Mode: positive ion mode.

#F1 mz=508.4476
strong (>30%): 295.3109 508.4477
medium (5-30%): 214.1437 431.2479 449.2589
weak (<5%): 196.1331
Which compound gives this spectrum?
Formula candidates: C30H58N3O3+ (score 0.15, explains 52%). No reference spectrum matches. Eluted at 396 s.

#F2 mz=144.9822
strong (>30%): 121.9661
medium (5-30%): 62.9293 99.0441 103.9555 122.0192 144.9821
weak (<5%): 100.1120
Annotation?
Reads as inorganic or metal-containing ion. This scan alone may not settle the call. Eluted at 380 s.

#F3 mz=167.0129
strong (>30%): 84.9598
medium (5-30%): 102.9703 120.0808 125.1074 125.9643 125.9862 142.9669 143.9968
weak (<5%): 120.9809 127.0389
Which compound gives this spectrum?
Reads as inorganic or metal-containing ion. This scan alone may not settle the call. Eluted at 406 s.

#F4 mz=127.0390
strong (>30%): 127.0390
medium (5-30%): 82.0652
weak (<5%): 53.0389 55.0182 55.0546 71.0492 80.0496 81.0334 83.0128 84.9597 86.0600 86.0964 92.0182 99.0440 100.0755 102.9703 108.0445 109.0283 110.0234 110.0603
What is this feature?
Composition C6H7O3+; not identified further. Eluted at 375 s.

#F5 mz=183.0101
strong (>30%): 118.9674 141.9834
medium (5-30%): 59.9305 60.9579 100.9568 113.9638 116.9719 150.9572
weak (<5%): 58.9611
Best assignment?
Reads as inorganic or metal-containing ion. Eluted at 366 s.

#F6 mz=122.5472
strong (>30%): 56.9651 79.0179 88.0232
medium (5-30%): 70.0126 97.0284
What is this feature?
No confident formula. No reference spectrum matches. Eluted at 369 s.

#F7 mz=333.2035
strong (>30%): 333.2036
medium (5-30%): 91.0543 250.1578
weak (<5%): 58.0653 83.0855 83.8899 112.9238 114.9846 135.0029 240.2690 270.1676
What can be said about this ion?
Composition C18H30NaO4+; not identified further. This ion alone may not settle the call. Eluted at 410 s.

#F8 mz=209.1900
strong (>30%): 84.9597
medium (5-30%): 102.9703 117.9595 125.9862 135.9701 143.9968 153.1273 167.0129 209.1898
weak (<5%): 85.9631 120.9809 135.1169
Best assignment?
Best ion formula, uncertain: C14H25O+. Much of the strong signal is not assigned to this ion. Eluted at 376 s.

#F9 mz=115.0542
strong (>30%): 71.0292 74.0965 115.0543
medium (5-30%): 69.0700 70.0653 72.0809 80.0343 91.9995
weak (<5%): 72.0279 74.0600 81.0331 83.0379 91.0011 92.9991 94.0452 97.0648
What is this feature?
No confident formula. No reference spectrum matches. Eluted at 401 s.

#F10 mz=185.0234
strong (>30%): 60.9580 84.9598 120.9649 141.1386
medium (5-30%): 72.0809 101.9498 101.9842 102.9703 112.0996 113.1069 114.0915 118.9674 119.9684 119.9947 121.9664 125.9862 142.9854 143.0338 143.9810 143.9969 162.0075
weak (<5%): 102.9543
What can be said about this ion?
Reads as inorganic or metal-containing ion. Eluted at 373 s.

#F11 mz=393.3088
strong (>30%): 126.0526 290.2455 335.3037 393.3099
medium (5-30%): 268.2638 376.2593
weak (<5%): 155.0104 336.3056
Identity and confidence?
Likely Myristamidopropyl betaine, CCCCCCCCCCCCCC(=O)NCCC[N+](C)(C)CC(=O)[O-] or a close isomer (C21H42N2O3, [M+Na]+). Class: Carboxylic acids and derivatives. Eluted at 364 s.
Candidates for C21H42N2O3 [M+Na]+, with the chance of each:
  Myristamidopropyl betaine, CCCCCCCCCCCCCC(=O)NCCC[N+](C)(C)CC(=O)[O-] (0.74)
  none of these (0.26)
Peak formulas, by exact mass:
  393.3099 C21H42N2NaO3+ precursor
  335.3037 C19H40N2NaO+ loss of C2H2O2
  290.2455 C17H33NNaO+ loss of C4H9NO2
  268.2638 C17H34NO+ loss of C4H8NNaO2
  126.0526 C4H9NNaO2+

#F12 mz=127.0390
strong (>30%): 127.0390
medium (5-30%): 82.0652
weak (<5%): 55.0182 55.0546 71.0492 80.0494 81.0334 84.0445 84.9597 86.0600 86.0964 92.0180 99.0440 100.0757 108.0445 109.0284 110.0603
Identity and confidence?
Composition C6H7O3+; not identified further. Eluted at 405 s.

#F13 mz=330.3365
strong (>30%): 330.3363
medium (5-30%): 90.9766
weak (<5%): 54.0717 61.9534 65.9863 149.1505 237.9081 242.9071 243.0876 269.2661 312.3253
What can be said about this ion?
C20H44NO2+; most likely C20H43NO2 as [M+H]+. No structure assigned. Eluted at 392 s.

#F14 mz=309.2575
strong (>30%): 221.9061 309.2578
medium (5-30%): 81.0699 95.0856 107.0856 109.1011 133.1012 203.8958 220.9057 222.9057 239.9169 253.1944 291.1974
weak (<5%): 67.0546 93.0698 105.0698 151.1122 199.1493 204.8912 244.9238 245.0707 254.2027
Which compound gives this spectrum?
Neutral losses: C4H8 to 253.1944. By mass alone: 133.1012 C10H13+, 109.1011 C8H13+, 107.0856 C8H11+, 105.0698 C8H9+, 95.0856 C7H11+, 93.0698 C7H9+, 81.0699 C6H9+, 67.0546 C5H7+. No confident formula. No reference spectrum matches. Eluted at 393 s.

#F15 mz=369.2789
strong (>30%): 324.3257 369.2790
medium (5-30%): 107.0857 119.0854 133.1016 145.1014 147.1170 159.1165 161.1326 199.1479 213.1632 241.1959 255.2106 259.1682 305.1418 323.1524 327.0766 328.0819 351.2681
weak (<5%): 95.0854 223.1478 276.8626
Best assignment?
C25H37O2+; most likely C25H40O4 as [M+H-2H2O]+. No structure assigned. Eluted at 362 s.

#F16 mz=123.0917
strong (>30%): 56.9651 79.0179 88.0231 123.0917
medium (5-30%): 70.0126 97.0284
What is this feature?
Best ion formula, uncertain: C7H11N2+. This spectrum alone may not be enough to confirm it. Eluted at 369 s.

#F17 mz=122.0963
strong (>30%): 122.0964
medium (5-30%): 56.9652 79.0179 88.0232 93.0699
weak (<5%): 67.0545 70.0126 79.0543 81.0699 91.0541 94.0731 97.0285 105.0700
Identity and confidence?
Composition C8H12N+; not identified further. Eluted at 400 s.

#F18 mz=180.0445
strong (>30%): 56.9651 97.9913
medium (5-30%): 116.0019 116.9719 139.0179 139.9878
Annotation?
Reads as calcium adduct ion (CaC6H10N3O+). Eluted at 362 s.

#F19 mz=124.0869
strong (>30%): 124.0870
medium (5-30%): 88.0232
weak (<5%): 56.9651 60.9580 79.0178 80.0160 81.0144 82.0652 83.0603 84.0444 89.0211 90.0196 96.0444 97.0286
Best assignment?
Best ion formula, uncertain: C6H10N3+. Eluted at 381 s.

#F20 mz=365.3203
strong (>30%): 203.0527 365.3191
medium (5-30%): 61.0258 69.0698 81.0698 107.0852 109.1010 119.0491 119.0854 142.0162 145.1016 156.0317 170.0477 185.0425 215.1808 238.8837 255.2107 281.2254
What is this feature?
Best ion formula, uncertain: C27H41+. This scan alone may not settle the call. Eluted at 416 s.

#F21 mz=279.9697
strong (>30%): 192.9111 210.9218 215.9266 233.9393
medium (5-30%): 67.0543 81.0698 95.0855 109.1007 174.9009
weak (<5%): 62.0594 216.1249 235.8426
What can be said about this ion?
Reads as inorganic or metal-containing ion. Eluted at 389 s.

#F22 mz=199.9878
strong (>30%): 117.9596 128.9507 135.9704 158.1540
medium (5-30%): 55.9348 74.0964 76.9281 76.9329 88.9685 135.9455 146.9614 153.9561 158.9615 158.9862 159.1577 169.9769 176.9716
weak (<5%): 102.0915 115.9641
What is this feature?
Reads as inorganic or metal-containing ion. Eluted at 386 s.

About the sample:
Study organism: Mammalia
Instrument: Q Exactive
Study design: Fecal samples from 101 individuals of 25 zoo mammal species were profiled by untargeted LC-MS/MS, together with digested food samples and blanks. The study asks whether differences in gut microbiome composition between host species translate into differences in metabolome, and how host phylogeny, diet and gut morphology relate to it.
Run details: material: in vitro digested food; method: LC-MS/MS, Q Exactive, DDA; extract: 50% methanol
Title: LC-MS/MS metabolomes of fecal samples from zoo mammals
Keywords: Feces
